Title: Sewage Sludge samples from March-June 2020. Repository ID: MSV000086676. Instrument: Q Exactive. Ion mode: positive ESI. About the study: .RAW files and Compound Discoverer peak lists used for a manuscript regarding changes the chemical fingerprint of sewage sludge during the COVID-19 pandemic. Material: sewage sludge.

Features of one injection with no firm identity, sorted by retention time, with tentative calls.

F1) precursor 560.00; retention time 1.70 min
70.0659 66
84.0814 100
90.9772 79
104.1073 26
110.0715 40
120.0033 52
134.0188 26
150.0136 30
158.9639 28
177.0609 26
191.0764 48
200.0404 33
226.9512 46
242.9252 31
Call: Likely inorganic or metal-containing ion. A better scan would help confirm this.

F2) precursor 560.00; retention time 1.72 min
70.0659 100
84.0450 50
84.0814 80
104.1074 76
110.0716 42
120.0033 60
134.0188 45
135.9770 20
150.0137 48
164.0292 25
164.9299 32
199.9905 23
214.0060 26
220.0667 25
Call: Likely inorganic or metal-containing ion. A better scan would help confirm this.

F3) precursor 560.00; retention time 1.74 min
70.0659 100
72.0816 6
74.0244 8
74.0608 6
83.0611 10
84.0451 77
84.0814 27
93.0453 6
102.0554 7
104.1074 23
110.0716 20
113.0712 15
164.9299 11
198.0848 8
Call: Likely inorganic or metal-containing ion. A better scan would help confirm this.
